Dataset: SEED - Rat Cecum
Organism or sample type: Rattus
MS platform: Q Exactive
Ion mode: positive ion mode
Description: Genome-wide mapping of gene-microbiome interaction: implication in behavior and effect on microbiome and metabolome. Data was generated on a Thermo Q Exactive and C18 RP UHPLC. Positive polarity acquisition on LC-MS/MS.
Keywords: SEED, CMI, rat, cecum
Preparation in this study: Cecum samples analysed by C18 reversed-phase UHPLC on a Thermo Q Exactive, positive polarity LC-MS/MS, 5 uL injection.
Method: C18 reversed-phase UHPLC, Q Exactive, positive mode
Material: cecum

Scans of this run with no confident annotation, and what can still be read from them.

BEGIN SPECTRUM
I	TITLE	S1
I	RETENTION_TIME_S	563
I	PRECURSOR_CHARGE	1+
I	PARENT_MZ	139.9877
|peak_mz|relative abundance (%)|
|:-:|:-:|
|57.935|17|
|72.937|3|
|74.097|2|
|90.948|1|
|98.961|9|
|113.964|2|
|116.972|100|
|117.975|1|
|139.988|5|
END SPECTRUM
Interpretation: Reads as inorganic or metal-containing ion.

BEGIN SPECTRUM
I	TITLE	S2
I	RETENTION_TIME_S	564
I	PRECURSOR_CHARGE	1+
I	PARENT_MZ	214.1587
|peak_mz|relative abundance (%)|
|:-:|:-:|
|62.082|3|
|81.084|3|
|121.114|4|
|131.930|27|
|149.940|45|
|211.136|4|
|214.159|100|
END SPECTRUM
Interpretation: Reads as inorganic or metal-containing ion. This scan alone may not settle the call.

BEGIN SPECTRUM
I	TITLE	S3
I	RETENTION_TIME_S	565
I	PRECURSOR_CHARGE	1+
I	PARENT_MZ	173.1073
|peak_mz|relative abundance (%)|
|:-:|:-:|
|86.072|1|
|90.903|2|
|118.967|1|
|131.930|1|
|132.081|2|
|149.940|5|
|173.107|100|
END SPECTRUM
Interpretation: Reads as inorganic or metal-containing ion.

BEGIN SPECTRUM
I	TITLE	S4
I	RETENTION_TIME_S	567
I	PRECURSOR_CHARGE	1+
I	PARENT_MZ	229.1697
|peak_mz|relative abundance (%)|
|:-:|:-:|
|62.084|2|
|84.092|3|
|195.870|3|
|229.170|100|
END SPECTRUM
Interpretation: Ion formula probably C15H21N2+. This scan alone may not settle the call.

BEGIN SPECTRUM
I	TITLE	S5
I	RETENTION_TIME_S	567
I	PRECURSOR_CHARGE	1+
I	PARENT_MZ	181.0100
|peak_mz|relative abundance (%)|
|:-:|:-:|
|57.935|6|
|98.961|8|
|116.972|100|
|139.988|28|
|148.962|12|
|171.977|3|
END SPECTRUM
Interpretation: Reads as inorganic or metal-containing ion.

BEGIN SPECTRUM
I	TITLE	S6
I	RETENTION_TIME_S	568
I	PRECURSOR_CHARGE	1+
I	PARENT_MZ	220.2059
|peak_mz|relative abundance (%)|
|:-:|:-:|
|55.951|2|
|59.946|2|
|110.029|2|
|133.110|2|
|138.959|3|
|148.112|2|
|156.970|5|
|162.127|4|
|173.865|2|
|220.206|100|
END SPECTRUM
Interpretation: Ion formula probably C15H26N+.

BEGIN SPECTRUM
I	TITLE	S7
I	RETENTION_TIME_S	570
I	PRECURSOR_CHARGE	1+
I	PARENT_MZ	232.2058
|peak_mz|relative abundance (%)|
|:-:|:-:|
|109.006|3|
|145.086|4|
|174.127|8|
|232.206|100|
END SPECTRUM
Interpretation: Likely formula C16H25N ([M+H]+, ion C16H26N+).
Peaks:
  174.127 = C12H16N+ loss of C4H10
  232.206 = C16H26N+ (precursor)

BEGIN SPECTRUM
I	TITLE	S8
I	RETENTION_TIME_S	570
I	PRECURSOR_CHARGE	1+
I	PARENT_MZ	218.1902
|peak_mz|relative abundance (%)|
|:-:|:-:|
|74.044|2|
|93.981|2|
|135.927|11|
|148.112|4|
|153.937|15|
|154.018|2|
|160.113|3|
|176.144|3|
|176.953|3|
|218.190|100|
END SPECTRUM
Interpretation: Ion formula probably C15H24N+. This scan alone may not settle the call.

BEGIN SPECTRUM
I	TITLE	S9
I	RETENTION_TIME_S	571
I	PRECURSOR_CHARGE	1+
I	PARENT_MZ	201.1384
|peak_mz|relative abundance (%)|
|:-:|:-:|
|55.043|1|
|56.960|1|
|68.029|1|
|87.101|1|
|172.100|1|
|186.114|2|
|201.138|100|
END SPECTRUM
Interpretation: Likely formula C13H16N2 ([M+H]+, ion C13H17N2+).
Peaks:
  172.100 = C11H12N2+•
  186.114 = C12H14N2+•
  201.138 = C13H17N2+ (precursor)
Candidates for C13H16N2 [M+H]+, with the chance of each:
  6-ethyl-1-propan-2-yl-2,7-naphthyridine, CCc1cc2ccnc(C(C)C)c2cn1: 11%
  3-ethyl-2,4-dimethyl-5-(1H-pyrrol-2-ylmethylidene)pyrrole, CCC1=C(C)C(=Cc2ccc[nH]2)N=C1C: 5%
  something else: 84%

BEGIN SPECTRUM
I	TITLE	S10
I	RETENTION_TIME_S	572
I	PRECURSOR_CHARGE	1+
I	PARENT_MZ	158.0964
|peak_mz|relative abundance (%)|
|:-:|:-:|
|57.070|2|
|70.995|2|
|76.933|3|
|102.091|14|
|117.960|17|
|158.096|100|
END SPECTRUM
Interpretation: Reads as inorganic or metal-containing ion. This scan alone may not settle the call.

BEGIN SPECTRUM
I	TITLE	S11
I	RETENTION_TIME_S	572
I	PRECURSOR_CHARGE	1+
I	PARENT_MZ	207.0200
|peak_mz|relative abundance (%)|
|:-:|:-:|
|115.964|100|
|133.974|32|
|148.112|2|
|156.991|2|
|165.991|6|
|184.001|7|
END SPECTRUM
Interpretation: Reads as inorganic or metal-containing ion. This scan alone may not settle the call.

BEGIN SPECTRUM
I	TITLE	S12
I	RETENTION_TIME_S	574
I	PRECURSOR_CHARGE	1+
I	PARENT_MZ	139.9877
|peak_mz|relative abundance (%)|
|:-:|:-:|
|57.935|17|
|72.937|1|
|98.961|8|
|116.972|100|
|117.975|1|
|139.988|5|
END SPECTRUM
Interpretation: Reads as inorganic or metal-containing ion.

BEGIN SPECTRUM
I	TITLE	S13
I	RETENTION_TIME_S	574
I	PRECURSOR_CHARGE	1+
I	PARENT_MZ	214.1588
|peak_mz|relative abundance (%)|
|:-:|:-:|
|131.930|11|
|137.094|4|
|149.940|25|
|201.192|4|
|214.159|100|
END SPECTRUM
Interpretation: Reads as inorganic or metal-containing ion. This scan alone may not settle the call.

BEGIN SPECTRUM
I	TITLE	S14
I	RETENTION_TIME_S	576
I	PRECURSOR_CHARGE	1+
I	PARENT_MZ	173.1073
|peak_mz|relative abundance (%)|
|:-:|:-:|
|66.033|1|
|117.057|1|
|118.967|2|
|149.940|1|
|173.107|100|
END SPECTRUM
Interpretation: Ion formula probably C11H13N2+. This scan alone may not settle the call.

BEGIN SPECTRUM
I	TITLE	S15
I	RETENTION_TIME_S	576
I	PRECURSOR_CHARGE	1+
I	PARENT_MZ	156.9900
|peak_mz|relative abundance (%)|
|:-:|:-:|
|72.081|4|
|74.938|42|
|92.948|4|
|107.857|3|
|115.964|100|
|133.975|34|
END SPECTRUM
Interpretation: Reads as inorganic or metal-containing ion.

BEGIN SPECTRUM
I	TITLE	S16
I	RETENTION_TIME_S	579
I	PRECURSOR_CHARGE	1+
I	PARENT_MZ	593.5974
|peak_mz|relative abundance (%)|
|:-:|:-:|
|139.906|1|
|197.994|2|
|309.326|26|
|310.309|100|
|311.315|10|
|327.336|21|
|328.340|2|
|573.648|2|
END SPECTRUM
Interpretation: [M+H]+ of C38H76N2O2; probably CCCCCCCCCCCCCCCCCC(=O)NCCNC(=O)CCCCCCCCCCCCCCCCC or a near isomer. Likely class: Fatty Acyls.
Peaks:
  309.326 = C20H41N2+
  310.309 = C20H40NO+
  327.336 = C20H43N2O+
Candidates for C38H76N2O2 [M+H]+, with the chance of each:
  CCCCCCCCCCCCCCCCCC(=O)NCCNC(=O)CCCCCCCCCCCCCCCCC: 75%
  something else: 25%

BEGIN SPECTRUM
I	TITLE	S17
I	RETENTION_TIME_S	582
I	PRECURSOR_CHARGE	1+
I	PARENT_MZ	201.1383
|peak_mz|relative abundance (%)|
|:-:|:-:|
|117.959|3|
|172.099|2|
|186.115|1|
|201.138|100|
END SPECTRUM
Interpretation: Likely formula C13H16N2 ([M+H]+, ion C13H17N2+).
Peaks:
  172.099 = C11H12N2+•
  186.115 = C12H14N2+•
  201.138 = C13H17N2+ (precursor)

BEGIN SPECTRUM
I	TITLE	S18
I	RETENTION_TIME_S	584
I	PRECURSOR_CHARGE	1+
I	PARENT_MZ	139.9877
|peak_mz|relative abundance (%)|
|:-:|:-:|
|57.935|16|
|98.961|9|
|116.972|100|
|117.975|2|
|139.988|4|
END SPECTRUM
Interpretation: Reads as inorganic or metal-containing ion.

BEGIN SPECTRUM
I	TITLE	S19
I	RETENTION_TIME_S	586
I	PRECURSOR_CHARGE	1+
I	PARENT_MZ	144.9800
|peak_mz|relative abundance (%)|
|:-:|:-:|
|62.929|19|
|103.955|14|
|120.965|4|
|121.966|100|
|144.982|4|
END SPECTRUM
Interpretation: Reads as inorganic or metal-containing ion. This scan alone may not settle the call.
